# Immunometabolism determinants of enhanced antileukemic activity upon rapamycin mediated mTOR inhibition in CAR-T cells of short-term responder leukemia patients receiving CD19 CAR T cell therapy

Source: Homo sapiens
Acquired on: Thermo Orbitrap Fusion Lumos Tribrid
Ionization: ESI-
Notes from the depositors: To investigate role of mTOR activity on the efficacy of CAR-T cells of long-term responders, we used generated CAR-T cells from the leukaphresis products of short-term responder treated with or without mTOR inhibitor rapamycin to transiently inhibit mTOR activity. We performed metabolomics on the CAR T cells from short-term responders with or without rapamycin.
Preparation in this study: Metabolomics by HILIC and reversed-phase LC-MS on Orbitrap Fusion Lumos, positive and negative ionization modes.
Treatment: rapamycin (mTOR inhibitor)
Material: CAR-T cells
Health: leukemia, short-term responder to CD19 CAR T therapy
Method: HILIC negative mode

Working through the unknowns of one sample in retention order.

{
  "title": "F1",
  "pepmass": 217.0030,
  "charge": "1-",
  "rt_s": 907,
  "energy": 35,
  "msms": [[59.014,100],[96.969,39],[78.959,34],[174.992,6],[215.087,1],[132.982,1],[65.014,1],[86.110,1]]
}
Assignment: Low-mass fragments fit 59.014 C2H3O2-. Tentative formulas, best first: C4H11O6P2- 0.42.

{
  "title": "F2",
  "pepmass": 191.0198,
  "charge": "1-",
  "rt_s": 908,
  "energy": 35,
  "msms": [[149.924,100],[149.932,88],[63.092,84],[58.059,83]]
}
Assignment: Best ion formula, uncertain: C6H7O7-. Some main peaks are unassigned, so the spectrum may be mixed.

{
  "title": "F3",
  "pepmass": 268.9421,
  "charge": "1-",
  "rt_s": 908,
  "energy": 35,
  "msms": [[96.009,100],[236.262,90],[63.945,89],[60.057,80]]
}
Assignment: Likely inorganic or metal-containing ion. A better scan would help confirm this.

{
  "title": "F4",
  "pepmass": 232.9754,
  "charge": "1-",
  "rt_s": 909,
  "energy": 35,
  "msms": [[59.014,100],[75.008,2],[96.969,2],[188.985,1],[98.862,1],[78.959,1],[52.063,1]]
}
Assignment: Low-mass fragments fit 59.014 C2H3O2-. Tentative formulas, best first: C7H5O7S- 0.27.

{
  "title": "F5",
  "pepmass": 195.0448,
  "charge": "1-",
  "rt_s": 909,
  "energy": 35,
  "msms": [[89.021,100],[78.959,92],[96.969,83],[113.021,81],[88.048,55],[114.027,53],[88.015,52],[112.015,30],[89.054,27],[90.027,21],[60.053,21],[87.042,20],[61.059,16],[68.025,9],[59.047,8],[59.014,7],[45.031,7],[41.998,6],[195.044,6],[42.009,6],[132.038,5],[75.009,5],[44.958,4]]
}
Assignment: Low-mass fragments fit 68.025 C2H2N3-, 59.014 C2H3O2-.

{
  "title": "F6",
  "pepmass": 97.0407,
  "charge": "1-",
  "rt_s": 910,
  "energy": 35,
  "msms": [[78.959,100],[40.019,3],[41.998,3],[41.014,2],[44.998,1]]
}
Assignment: Best ion formula, uncertain: C4H5N2O-. Some main peaks are unassigned, so the spectrum may be mixed. The spectrum may be mixed.

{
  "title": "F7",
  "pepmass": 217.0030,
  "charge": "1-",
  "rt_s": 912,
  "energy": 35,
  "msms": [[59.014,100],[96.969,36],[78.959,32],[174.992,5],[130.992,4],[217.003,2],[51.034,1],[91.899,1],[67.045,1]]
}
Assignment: Low-mass fragments fit 59.014 C2H3O2-. Tentative formulas, best first: C4H11O6P2- 0.39.

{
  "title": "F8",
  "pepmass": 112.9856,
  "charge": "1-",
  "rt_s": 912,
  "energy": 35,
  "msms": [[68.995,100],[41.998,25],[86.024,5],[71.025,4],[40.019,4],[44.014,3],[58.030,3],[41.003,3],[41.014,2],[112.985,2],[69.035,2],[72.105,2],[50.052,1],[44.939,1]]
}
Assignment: C2F3O2-; most likely C2HF3O2 as [M-H]-. No structure assigned. Class: Carboxylic acids and derivatives. A better scan would help confirm this.
Possible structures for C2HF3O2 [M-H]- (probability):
- Trifluoroacetic acid, O=C(O)C(F)(F)F 39%
- 2,2-difluoro-2-hydroxyacetyl fluoride, O=C(F)C(O)(F)F 9%
- difluoromethyl carbonofluoridate, O=C(F)OC(F)F 4%
- none of these 48%
Annotated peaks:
- 112.985 = C2F3O2- precursor
- 68.995 = CF3- (CO2 lost)

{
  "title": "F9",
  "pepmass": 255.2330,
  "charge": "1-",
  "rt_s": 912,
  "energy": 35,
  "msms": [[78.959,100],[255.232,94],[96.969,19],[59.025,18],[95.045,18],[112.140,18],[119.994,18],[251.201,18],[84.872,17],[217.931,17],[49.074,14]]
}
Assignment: Best ion formula, uncertain: C16H31O2-. Some main peaks are unassigned, so the spectrum may be mixed.

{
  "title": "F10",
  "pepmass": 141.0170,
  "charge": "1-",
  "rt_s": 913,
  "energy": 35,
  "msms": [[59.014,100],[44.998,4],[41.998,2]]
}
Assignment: Likely salt cluster ion: C4H6O4Na-.

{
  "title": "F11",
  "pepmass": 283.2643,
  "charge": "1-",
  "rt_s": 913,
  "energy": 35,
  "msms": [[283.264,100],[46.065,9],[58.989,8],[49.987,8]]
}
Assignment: Ion formula C18H35O2-; adduct and structure open.

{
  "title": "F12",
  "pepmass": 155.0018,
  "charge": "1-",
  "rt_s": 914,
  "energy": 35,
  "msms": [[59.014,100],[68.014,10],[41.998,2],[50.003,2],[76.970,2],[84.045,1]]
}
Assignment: Low-mass fragments fit 59.014 C2H3O2-. Tentative formulas, best first: C3H7O5S- 0.76; C5H4N2O2P- 0.11. The first would be C3H8O5S as [M-H]-.

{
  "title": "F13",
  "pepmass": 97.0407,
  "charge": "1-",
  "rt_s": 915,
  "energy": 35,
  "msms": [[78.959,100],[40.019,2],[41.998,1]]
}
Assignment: Best ion formula, uncertain: C4H5N2O-. Some main peaks are unassigned, so the spectrum may be mixed. The spectrum may be mixed.

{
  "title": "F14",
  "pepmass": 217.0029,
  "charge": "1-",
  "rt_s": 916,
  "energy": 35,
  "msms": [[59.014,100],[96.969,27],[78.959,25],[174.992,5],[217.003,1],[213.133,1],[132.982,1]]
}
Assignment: Low-mass fragments fit 59.014 C2H3O2-. Tentative formulas, best first: C4H11O6P2- 0.41.

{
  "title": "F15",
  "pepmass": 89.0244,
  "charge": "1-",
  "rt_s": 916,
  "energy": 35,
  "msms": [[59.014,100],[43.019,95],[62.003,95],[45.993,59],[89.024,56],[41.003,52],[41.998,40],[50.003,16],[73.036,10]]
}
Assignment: Ion formula C3H5O3-; adduct and structure open. A better scan would help confirm this.
Annotated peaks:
- 89.024 = C3H5O3- precursor
- 59.014 = C2H3O2- (CH2O lost)
- 43.019 = C2H3O- (CH2O2 lost)
- 41.003 = C2HO- (CH4O2 lost)

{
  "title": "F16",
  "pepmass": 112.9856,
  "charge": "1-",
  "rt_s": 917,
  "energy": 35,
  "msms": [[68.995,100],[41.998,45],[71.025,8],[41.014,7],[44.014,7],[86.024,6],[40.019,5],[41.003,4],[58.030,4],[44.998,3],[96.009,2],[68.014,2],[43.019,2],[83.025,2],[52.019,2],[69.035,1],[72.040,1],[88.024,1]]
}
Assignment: C2F3O2-; most likely C2HF3O2 as [M-H]-. No structure assigned. Class: Carboxylic acids and derivatives. A better scan would help confirm this. The spectrum may be mixed.
Possible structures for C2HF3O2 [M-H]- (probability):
- Trifluoroacetic acid, O=C(O)C(F)(F)F 39%
- 2,2-difluoro-2-hydroxyacetyl fluoride, O=C(F)C(O)(F)F 9%
- difluoromethyl carbonofluoridate, O=C(F)OC(F)F 4%
- none of these 48%
Annotated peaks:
- 68.995 = CF3- (CO2 lost)

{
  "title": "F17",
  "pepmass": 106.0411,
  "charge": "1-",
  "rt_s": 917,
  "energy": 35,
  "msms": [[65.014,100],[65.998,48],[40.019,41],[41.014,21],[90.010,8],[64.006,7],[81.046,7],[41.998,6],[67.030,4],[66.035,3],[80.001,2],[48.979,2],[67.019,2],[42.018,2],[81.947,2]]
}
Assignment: Best ion formula, uncertain: C5H4N3-.
Annotated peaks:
- 90.010 = C4N3- (CH4 lost)
- 65.014 = C3HN2- (C2H3N lost)
- 40.019 = C2H2N- (C3H2N2 lost)

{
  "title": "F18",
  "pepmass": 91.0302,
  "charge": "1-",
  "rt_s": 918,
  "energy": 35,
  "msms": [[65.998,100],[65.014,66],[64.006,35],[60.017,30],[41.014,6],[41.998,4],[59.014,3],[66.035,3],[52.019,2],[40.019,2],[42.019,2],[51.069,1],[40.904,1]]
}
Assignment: Ion formula C5H3N2-; adduct and structure open. Another ion of the same compound would help confirm this. Some main peaks are unassigned, so the spectrum may be mixed.

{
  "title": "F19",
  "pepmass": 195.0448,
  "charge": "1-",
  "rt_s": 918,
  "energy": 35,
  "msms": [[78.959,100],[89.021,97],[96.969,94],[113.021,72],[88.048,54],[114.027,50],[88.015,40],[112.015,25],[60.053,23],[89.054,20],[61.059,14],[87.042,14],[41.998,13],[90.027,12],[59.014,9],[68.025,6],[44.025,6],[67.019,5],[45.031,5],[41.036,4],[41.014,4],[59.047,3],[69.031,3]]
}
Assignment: Low-mass fragments fit 68.025 C2H2N3-, 59.014 C2H3O2-.
